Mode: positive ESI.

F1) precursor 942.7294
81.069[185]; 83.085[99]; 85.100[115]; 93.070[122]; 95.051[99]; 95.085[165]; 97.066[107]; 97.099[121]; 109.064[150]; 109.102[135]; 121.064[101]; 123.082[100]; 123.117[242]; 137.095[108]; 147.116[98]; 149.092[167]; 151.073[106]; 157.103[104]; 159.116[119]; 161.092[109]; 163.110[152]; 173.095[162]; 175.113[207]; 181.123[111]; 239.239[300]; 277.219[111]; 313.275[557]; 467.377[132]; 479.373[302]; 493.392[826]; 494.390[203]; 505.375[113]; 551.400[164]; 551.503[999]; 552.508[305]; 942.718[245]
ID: Low-mass fragments fit 161.092 C6H13N2O3+, 159.116 C12H15+, 147.116 C11H15+, 123.117 C9H15+, 95.085 C7H11+, 93.070 C7H9+, 85.100 C6H13+, 83.085 C6H11+. It comes off at 1196 s.

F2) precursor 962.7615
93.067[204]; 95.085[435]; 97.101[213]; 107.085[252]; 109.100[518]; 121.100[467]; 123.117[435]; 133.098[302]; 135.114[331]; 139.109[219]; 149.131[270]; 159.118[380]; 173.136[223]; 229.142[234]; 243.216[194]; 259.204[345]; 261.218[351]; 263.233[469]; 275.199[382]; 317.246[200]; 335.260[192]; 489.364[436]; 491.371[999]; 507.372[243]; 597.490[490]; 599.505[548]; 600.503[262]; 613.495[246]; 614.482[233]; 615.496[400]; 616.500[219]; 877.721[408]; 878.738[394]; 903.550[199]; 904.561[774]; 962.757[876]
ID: Low-mass fragments fit 123.117 C9H15+, 107.085 C8H11+, 97.101 C7H13+, 95.085 C7H11+. It comes off at 1202 s.

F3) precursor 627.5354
83.083[21]; 85.103[30]; 109.098[33]; 149.095[35]; 163.111[39]; 165.090[999] <C10H13O2+>; 179.100[26]; 191.104[36]; 192.112[27]; 203.108[64]; 205.121[227] <C13H17O2+>; 205.149[37]; 219.140[25]; 347.263[21]; 397.388[60]; 399.329[41]; 427.358[220]; 428.362[26]; 445.364[22]; 445.390[26]; 627.529[249] <C41H71O4+ precursor>
ID: Tentative composition C41H71O4+. Another ion of the same compound would help confirm this. It comes off at 1196 s.

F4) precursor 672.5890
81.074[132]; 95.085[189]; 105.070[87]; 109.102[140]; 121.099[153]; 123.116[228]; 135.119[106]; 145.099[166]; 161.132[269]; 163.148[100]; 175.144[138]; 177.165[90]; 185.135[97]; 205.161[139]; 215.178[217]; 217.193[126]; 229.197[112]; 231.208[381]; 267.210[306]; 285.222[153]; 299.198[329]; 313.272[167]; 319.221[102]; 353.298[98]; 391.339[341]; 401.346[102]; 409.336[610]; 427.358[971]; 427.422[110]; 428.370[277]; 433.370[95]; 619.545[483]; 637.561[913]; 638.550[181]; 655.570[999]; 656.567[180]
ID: Low-mass fragments fit 163.148 C12H19+, 161.132 C12H17+, 123.116 C9H15+, 109.102 C8H13+, 105.070 C8H9+, 95.085 C7H11+. It comes off at 1198 s.

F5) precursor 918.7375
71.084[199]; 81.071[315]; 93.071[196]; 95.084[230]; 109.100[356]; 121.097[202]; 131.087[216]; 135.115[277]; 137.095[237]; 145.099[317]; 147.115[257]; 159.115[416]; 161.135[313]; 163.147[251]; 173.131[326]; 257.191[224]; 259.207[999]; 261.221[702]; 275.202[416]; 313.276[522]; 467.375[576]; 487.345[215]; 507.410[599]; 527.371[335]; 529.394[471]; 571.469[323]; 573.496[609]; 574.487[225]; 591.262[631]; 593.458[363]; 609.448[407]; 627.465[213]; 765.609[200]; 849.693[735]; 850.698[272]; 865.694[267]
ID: Low-mass fragments fit 173.131 C13H17+, 109.100 C8H13+. It comes off at 1197 s.

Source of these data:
Source: Euphorbia segetalis
Instrument: Maxis II q-TOF
Preparation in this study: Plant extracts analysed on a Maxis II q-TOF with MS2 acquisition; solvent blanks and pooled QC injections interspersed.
Study: Various plant parts
